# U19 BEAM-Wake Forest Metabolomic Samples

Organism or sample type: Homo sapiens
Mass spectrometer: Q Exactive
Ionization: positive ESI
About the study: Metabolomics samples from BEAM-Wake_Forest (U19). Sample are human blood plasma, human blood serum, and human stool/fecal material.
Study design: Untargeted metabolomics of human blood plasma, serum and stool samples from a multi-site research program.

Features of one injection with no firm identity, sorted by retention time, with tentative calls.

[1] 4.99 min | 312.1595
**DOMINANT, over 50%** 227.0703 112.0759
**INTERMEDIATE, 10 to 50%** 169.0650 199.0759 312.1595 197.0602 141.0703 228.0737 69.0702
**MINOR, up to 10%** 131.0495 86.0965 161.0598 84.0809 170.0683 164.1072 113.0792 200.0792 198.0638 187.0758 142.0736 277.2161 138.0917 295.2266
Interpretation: Likely Piperettine, O=C(C=CC=CC=Cc1ccc2c(c1)OCO2)N1CCCCC1 (C19H21NO3, [M+H]+). Class: Benzodioxoles.
Fragment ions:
- 312.1595: C19H22NO3+ (precursor)
- 227.0703: C14H11O3+ from *C(=O)C=CC=CC=Cc1ccc2c(c1)OCO2
- 199.0759: C13H11O2+ from *C=CC=CC=Cc1ccc2c(c1)OCO2
- 197.0602: C13H9O2+
- 169.0650: C12H9O+
- 164.1072: C10H14NO+ from *C=CC=CC(=O)N1CCCCC1
- 161.0598: C10H9O2+
- 141.0703: C11H9+
- 131.0495: C9H7O+
- 112.0759: C6H10NO+ from *C(=O)N1CCCCC1
- 86.0965: C5H12N+ from *N1CCCCC1
- 84.0809: C5H10N+ tetrahydropyridinium (piperidine type)
- 69.0702: C5H9+
Possible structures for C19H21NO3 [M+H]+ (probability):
- Piperettine, O=C(C=CC=CC=Cc1ccc2c(c1)OCO2)N1CCCCC1: 0.72
- none of these: 0.28

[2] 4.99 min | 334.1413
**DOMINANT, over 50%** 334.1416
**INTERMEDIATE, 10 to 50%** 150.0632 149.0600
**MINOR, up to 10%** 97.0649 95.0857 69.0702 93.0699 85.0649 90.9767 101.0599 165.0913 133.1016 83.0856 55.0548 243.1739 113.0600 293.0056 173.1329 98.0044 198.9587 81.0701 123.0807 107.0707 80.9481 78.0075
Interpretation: The ion is C19H21NNaO3+. This ion alone may not settle the call.
Fragment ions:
- 334.1416: C19H21NNaO3+ (precursor)
- 173.1329: C13H17+
- 165.0913: C10H13O2+
- 149.0600: C9H9O2+
- 133.1016: C10H13+
- 123.0807: C8H11O+
- 113.0600: C6H9O2+
- 107.0707: C4H11O3+
- 101.0599: C5H9O2+
- 97.0649: C6H9O+
- 95.0857: C7H11+
- 93.0699: C7H9+
- 85.0649: C5H9O+
- 83.0856: C6H11+
- 81.0701: C6H9+
- 69.0702: C5H9+
- 55.0548: C4H7+

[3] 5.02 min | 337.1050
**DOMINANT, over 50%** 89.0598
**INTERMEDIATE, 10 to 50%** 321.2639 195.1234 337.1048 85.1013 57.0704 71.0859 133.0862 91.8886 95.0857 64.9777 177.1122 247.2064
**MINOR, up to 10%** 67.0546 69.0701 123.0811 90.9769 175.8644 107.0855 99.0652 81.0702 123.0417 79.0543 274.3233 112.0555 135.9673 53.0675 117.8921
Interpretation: Ion formula probably C18H18NaO5+. This ion alone may not settle the call.
Fragment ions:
- 337.1048: C18H18NaO5+ (precursor)
- 123.0811: C8H11O+
- 123.0417: C5H8NaO2+
- 107.0855: C8H11+
- 95.0857: C7H11+
- 85.1013: C6H13+
- 81.0702: C6H9+
- 79.0543: C6H7+
- 71.0859: C5H11+
- 69.0701: C5H9+
- 67.0546: C5H7+
- 57.0704: C4H9+

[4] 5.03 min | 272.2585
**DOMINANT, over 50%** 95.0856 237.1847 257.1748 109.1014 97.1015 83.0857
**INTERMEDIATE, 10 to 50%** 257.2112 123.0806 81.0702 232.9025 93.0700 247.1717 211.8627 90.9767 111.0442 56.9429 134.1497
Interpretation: The ion is C16H34NO2+.

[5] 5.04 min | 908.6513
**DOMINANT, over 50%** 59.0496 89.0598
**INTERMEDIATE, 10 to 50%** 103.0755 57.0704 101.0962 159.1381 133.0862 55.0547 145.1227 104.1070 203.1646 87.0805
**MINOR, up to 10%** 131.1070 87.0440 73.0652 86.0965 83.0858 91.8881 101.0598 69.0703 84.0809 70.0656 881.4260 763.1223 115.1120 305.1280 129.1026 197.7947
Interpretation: Ion C44H94NO17+, likely [M+NH4]+ of C44H90O17; structure open. Class: Organooxygen compounds.
Fragment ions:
- 203.1646: C11H23O3+
- 159.1381: C9H19O2+
- 145.1227: C8H17O2+
- 133.0862: C6H13O3+
- 131.1070: C7H15O2+
- 115.1120: C7H15O+
- 103.0755: C5H11O2+
- 101.0962: C6H13O+
- 101.0598: C5H9O2+
- 89.0598: C4H9O2+
- 87.0805: C5H11O+
- 87.0440: C4H7O2+
- 83.0858: C6H11+
- 73.0652: C4H9O+
- 69.0703: C5H9+
- 59.0496: C3H7O+
- 57.0704: C4H9+
- 55.0547: C4H7+

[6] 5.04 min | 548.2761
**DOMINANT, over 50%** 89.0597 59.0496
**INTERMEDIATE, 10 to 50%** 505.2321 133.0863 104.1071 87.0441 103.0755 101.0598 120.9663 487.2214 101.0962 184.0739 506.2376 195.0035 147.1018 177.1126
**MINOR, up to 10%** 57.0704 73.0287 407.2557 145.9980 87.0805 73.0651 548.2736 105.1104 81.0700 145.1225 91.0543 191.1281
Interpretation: Ion formula probably C27H44NNaO7P+.
Fragment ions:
- 548.2736: C27H44NNaO7P+ (precursor)
- 505.2321: C25H39NaO7P+
- 487.2214: C25H37NaO6P+
- 407.2557: C25H36NaO3+
- 195.0035: C3H9NaO6P+
- 191.1281: C9H19O4+
- 147.1018: C7H15O3+
- 145.9980: C2H6NNaO3P+
- 145.1225: C8H17O2+
- 104.1071: C5H14NO+
- 103.0755: C5H11O2+
- 101.0962: C6H13O+
- 101.0598: C5H9O2+
- 91.0543: C7H7+
- 87.0805: C5H11O+
- 87.0441: C4H7O2+
- 81.0700: C6H9+
- 73.0651: C4H9O+
- 73.0287: C3H5O2+
- 59.0496: C3H7O+
- 57.0704: C4H9+

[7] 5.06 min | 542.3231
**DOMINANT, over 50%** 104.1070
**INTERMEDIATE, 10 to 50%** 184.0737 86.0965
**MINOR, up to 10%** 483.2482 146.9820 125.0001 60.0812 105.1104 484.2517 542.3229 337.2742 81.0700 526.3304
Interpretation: Likely the lipid LPC 20:5 (C28H48NO7P, [M+H]+).
Fragment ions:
- 542.3229: C28H49NO7P+ (precursor)
- 184.0737: C5H15NO4P+
- 125.0001: C2H6O4P+
- 104.1070: C5H14NO+
- 86.0965: C5H12N+

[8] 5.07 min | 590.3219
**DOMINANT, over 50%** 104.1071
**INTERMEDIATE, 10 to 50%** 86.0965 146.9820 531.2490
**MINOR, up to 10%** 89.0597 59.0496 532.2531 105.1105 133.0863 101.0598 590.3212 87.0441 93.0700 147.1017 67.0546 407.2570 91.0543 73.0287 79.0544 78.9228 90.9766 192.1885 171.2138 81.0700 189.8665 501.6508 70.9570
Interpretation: Tentatively the lipid LPC 22:6 (C30H50NO7P, [M+Na]+).
Fragment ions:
- 590.3212: C30H50NNaO7P+ (precursor)
- 531.2490: C27H41NaO7P+
- 146.9820: C2H5NaO4P+
- 104.1071: C5H14NO+
- 86.0965: C5H12N+
- 59.0496: C3H7O+
